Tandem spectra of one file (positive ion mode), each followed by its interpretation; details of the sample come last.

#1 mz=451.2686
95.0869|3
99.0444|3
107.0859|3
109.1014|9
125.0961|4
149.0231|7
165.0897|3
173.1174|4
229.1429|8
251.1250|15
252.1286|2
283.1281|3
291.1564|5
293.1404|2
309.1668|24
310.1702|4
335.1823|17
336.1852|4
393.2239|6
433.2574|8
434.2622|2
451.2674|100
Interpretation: Small ions: 173.1174 C9H17O3+, 109.1014 C8H13+, 107.0859 C8H11+, 99.0444 C5H7O2+. RT = 3.7 min

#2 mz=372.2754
81.0704|66 "C6H9+"
93.0703|66 "C7H9+"
95.0496|41 "C6H7O+"
95.0859|81 "C7H11+"
97.0652|34 "C6H9O+"
99.0444|100 "C5H7O2+"
107.0858|77 "C8H11+"
109.0650|50 "C7H9O+"
109.1015|55 "C8H13+"
111.0807|46 "C7H11O+"
119.0871|41
121.1013|36 "C9H13+"
123.0820|51
125.0962|59
127.1118|35 "C8H15O+"
133.1029|45
155.1066|39 "C9H15O2+"
167.1066|47 "C10H15O2+"
223.1361|41
255.1956|56 "C15H27O3+"
291.1952|42 "C18H27O3+"
309.2057|62 "C18H29O4+"
Interpretation: Tentative composition C20H38NO5+. (p = 0.83). RT = 3.8 min

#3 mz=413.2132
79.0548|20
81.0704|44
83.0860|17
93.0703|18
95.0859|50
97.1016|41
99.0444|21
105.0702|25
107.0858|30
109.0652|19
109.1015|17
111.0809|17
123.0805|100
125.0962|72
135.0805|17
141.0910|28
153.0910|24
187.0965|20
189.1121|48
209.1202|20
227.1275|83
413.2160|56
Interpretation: Tentative formulas, best first: C16H33N2O10+ 0.22. Small ions: 141.0910 C8H13O2+, 135.0805 C9H11O+, 111.0809 C7H11O+, 109.1015 C8H13+, 109.0652 C7H9O+, 107.0858 C8H11+, 105.0702 C8H9+, 99.0444 C5H7O2+, 97.1016 C7H13+, 95.0859 C7H11+, 93.0703 C7H9+, 83.0860 C6H11+, 81.0704 C6H9+, 79.0548 C6H7+. RT = 3.8 min

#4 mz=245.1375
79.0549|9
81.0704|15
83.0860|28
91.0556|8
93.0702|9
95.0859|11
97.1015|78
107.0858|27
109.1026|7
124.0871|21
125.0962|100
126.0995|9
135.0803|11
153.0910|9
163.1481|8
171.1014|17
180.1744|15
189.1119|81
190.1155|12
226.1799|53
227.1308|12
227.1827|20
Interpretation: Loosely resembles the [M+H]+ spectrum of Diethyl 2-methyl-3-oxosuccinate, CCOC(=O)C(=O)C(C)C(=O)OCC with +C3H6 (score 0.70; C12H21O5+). Tentative formulas, best first: C12H21O5+ 0.80. The first would be C12H20O5 as [M+H]+. Assuming C12H21O5+: fragments: 189.1119 C9H17O4+, 171.1014 C9H15O3+, 153.0910 C9H13O2+, 135.0803 C9H11O+, 107.0858 C8H11+, 97.1015 C7H13+, 95.0859 C7H11+, 93.0702 C7H9+, 83.0860 C6H11+, 81.0704 C6H9+, 79.0549 C6H7+. Neutral losses: C6H10O5 to 83.0860. RT = 3.8 min

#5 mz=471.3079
81.0704|15 "C6H9+"
84.0457|8
85.0652|10 "C5H9O+"
95.0495|8 "C6H7O+"
95.0859|11 "C7H11+"
99.0444|11 "C5H7O2+"
107.0859|12 "C8H11+"
109.0650|9 "C7H9O+"
109.1016|8 "C8H13+"
119.0858|8 "C9H11+"
123.1169|21 "C9H15+"
125.0961|16
155.1065|9 "C9H15O2+"
162.0760|12 "C6H12NO4+"
202.1073|35 "C9H16NO4+"
324.2166|22 "C18H30NO4+"
331.1861|16 "C15H27N2O6+"
354.2017|8
371.2173|54 "C18H31N2O6+"
372.2213|12
397.1823|18
471.3082|100 "C24H43N2O7+ (precursor)"
Interpretation: Tentative composition C24H43N2O7+. This scan alone may not settle the call. (p = 0.73). RT = 3.7 min

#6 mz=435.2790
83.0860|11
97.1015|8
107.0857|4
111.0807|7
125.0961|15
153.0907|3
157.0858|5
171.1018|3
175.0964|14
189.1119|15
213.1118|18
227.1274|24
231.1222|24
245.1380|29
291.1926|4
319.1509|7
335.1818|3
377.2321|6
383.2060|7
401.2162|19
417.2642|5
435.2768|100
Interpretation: Tentative formulas, best first: C22H43O6S+ 0.11. Small ions: 171.1018 C9H15O3+, 157.0858 C8H13O3+, 111.0807 C7H11O+, 107.0857 C8H11+, 97.1015 C7H13+, 83.0860 C6H11+. RT = 3.7 min

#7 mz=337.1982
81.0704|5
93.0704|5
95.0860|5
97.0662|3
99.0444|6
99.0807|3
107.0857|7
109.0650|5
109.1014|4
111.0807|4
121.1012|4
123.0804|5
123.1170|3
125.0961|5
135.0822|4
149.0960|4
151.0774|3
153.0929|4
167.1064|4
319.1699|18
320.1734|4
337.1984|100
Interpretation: Small ions: 123.1170 C9H15+, 121.1012 C9H13+, 111.0807 C7H11O+, 109.1014 C8H13+, 109.0650 C7H9O+, 107.0857 C8H11+, 99.0807 C6H11O+, 99.0444 C5H7O2+, 95.0860 C7H11+, 93.0704 C7H9+, 81.0704 C6H9+. RT = 3.8 min

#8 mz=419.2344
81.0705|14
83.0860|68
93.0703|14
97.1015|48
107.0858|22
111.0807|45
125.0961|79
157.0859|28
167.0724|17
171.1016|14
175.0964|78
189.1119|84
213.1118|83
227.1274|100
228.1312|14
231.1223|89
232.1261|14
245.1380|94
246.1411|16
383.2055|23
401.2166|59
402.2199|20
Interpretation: Small ions: 171.1016 C9H15O3+, 157.0859 C8H13O3+, 111.0807 C7H11O+, 107.0858 C8H11+, 97.1015 C7H13+, 93.0703 C7H9+, 83.0860 C6H11+, 81.0705 C6H9+. RT = 3.8 min

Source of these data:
Source given for the study: environmental samples
Acquired on: Q Exactive
Preparation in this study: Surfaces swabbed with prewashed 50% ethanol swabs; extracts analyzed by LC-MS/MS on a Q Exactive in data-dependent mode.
Setting: roommates apartment
Extract: 50% ethanol swab
Material: surface swab
Dataset: MS Human Habitat Group 4
Tags: Room, floor, furniture, environment
MassIVE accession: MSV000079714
